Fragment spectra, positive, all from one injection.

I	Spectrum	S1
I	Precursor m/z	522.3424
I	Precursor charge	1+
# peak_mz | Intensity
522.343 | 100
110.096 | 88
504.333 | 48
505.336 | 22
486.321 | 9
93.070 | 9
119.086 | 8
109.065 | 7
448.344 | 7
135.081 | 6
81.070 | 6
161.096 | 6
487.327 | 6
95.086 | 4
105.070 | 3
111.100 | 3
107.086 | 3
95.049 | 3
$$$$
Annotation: Low-mass fragments fit 119.086 C9H11+, 110.096 C7H12N+, 93.070 C7H9+, 81.070 C6H9+. No confident formula. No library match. Retention 398 s.

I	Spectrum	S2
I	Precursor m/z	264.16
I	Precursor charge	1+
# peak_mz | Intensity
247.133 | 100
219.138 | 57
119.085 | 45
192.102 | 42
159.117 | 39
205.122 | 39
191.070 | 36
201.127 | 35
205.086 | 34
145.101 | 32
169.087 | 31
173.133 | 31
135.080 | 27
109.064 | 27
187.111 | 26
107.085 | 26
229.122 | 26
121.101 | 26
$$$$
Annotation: Low-mass fragments fit 173.133 C13H17+, 159.117 C12H15+, 145.101 C11H13+, 119.085 C9H11+. No confident formula. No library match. Retention 390 s.

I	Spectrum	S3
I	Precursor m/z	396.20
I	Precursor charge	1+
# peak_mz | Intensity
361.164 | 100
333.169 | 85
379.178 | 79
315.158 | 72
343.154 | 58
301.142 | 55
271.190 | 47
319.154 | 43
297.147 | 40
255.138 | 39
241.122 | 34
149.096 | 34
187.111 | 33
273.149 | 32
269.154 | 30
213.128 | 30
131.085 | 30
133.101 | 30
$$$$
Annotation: Low-mass fragments fit 133.101 C10H13+. No confident formula. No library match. Retention 393 s.

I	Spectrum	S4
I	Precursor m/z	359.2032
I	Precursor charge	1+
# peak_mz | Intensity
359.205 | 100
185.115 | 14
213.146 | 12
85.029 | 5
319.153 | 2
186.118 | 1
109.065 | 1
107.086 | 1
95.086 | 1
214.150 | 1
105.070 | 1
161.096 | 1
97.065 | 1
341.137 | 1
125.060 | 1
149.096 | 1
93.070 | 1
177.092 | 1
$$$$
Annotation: Low-mass fragments fit 107.086 C8H11+, 105.070 C8H9+, 95.086 C7H11+, 93.070 C7H9+, 85.029 C4H5O2+. No confident formula. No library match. Retention 389 s.

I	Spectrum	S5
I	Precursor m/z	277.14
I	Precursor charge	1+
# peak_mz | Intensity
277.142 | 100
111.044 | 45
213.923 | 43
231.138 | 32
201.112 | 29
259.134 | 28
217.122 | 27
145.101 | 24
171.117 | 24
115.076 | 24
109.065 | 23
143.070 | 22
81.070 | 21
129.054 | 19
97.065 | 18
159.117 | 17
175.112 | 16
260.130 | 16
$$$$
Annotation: Low-mass fragments fit 81.070 C6H9+. No confident formula. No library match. Retention 379 s.

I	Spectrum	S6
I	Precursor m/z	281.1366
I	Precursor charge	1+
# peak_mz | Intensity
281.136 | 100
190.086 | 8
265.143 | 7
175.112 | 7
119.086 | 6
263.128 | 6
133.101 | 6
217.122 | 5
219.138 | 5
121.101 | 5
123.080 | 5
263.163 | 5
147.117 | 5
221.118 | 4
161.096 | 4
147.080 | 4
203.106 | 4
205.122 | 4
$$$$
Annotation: Low-mass fragments fit 147.117 C11H15+, 133.101 C10H13+, 121.101 C9H13+, 119.086 C9H11+. No confident formula. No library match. Retention 398 s.

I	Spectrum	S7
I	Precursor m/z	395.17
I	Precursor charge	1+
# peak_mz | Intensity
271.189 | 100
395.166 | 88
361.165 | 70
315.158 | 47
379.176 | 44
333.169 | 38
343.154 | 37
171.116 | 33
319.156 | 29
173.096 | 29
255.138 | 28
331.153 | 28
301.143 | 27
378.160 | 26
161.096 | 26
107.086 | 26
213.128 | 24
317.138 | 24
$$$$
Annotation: Low-mass fragments fit 107.086 C8H11+. No confident formula. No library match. Retention 397 s.

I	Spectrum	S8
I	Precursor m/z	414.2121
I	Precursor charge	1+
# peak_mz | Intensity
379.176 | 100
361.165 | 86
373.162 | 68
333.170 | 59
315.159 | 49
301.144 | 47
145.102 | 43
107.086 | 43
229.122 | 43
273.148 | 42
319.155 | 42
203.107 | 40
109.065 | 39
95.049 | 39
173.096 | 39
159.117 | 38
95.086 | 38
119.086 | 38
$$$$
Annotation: Low-mass fragments fit 159.117 C12H15+, 145.102 C11H13+, 119.086 C9H11+, 107.086 C8H11+, 95.086 C7H11+. No confident formula. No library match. Retention 381 s.

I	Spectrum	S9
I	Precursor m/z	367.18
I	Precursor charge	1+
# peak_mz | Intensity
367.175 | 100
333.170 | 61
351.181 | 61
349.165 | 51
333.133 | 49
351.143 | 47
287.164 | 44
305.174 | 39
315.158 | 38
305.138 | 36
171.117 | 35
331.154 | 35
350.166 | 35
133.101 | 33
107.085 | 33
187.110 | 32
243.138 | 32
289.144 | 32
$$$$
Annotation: Reads as metal adduct ion. Retention 385 s.

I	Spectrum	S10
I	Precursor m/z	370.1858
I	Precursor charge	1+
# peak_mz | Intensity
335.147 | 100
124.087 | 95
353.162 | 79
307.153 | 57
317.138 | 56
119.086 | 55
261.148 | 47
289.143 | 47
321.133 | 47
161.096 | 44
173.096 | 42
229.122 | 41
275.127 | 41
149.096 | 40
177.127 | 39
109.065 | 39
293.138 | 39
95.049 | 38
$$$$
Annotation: Low-mass fragments fit 119.086 C9H11+. No confident formula. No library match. Retention 388 s.

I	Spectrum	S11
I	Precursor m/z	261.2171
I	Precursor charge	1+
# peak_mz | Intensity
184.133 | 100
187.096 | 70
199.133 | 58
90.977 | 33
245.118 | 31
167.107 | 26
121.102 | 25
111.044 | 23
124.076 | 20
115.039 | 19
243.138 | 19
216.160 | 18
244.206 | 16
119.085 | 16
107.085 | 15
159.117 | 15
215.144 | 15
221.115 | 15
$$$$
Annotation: No confident formula. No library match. Retention 396 s.

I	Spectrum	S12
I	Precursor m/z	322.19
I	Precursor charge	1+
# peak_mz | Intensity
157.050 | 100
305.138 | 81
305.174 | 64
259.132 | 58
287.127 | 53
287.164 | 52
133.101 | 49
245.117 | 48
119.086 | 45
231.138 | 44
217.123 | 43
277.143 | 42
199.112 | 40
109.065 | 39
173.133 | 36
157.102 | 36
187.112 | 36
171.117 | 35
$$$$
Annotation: Low-mass fragments fit 173.133 C13H17+, 157.102 C12H13+, 133.101 C10H13+, 119.086 C9H11+. No confident formula. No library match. Retention 393 s.

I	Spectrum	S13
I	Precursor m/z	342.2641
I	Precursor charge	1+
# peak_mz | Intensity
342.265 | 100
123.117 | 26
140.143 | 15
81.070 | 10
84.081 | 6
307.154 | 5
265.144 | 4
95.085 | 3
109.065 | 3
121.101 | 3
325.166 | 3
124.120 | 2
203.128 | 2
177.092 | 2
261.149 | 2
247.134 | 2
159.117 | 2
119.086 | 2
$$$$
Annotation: Low-mass fragments fit 140.143 C9H18N+, 123.117 C9H15+, 121.101 C9H13+, 119.086 C9H11+, 84.081 C5H10N+, 81.070 C6H9+. Often a marker: 84.081 (lysine or pipecolate immonium); isomers are possible. No confident formula. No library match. Retention 379 s.

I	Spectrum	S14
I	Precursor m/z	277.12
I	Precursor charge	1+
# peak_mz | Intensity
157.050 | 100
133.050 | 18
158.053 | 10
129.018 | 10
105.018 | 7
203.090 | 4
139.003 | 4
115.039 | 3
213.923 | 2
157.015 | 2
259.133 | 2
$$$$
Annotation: Low-mass fragments fit 105.018 C3H5O4+. No confident formula. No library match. Retention 395 s.

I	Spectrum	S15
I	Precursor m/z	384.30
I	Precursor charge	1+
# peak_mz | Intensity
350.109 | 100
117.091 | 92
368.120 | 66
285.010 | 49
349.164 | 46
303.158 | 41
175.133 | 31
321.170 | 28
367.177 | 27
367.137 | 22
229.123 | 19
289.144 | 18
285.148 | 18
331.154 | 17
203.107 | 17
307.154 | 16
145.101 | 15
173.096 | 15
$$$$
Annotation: Low-mass fragments fit 145.101 C11H13+. No confident formula. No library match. Retention 380 s.

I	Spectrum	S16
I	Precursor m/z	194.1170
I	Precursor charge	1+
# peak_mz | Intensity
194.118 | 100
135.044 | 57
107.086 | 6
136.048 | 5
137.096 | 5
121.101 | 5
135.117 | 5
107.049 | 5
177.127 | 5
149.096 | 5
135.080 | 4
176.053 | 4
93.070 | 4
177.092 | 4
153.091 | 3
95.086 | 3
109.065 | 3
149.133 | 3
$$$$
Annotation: Low-mass fragments fit 121.101 C9H13+, 107.086 C8H11+, 93.070 C7H9+. No confident formula. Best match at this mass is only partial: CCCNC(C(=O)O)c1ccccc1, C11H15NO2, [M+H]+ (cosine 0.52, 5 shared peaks). Retention 390 s.

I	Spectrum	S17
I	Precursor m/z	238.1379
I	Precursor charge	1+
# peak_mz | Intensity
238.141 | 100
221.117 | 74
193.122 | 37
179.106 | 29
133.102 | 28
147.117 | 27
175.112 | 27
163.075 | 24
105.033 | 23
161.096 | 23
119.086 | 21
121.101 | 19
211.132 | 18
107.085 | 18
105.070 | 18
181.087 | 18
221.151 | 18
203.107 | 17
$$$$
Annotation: Low-mass fragments fit 147.117 C11H15+, 133.102 C10H13+, 119.086 C9H11+, 107.085 C8H11+, 105.070 C8H9+. No confident formula. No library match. Retention 392 s.

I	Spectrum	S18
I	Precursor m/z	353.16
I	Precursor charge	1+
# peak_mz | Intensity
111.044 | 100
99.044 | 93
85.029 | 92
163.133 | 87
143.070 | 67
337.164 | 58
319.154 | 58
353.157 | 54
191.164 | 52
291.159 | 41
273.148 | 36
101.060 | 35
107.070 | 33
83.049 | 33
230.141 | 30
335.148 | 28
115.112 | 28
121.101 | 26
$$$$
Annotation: Low-mass fragments fit 163.133 C8H19O3+, 107.070 C4H11O3+, 85.029 C4H5O2+. No confident formula. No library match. Retention 391 s.

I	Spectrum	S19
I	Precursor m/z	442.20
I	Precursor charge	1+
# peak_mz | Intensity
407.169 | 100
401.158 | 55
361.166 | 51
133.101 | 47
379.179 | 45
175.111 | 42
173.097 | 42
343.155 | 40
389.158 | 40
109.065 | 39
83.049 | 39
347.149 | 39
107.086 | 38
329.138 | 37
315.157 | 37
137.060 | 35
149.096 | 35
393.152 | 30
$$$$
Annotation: Low-mass fragments fit 107.086 C8H11+. No confident formula. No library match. Retention 388 s.

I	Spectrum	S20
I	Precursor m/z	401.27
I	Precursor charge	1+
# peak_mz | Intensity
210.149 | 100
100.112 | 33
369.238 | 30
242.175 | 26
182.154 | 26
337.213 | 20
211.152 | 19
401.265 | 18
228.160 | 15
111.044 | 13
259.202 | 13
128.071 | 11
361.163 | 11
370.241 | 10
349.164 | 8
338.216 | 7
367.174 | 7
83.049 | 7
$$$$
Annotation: Low-mass fragments fit 100.112 C6H14N+. No confident formula. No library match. Retention 382 s.

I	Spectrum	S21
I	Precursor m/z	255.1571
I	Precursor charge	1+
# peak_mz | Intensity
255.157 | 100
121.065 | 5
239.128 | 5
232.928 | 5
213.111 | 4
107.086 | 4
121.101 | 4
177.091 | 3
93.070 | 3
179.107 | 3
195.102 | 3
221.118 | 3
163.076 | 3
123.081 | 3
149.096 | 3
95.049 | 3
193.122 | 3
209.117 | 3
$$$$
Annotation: Low-mass fragments fit 121.101 C9H13+, 107.086 C8H11+, 93.070 C7H9+. No confident formula. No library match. Retention 378 s.

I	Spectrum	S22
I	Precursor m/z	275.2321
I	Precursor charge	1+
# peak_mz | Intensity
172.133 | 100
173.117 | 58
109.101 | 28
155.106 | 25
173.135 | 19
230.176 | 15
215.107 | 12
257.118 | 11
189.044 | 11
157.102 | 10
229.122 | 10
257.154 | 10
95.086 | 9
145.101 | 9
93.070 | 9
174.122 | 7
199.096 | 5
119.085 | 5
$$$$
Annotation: Low-mass fragments fit 109.101 C8H13+, 95.086 C7H11+. No confident formula. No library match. Retention 377 s.

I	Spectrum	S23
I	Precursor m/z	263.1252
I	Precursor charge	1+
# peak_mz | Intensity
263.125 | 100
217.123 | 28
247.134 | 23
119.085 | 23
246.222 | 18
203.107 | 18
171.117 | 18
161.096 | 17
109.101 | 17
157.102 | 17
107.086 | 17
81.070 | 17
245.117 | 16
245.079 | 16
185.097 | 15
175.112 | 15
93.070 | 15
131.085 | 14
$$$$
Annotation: Low-mass fragments fit 119.085 C9H11+, 109.101 C8H13+, 107.086 C8H11+, 93.070 C7H9+, 81.070 C6H9+. No confident formula. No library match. Retention 384 s.

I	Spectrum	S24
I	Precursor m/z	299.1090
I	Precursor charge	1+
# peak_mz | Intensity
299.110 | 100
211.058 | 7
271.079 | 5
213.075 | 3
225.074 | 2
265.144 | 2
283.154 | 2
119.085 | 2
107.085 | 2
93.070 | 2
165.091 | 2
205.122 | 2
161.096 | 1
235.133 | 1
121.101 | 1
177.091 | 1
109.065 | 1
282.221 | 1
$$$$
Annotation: Low-mass fragments fit 121.101 C9H13+, 119.085 C9H11+, 107.085 C8H11+, 93.070 C7H9+. No confident formula. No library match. Retention 398 s.

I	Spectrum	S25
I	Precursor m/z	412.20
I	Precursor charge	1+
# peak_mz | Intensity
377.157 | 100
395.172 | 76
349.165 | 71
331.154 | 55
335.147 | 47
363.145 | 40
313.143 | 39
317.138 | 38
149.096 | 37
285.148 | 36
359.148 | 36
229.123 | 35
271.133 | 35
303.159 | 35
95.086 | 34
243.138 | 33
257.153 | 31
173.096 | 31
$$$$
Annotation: Low-mass fragments fit 95.086 C7H11+. No confident formula. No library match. Retention 386 s.

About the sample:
Source given for the study: environmental samples
MS platform: Q Exactive
Preparation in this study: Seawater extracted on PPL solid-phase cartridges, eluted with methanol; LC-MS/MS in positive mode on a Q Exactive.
Method: positive mode
Extract: PPL solid-phase extraction
Material: seawater dissolved organic matter
Project: Marine DOM Hawaii K-Bay Survey
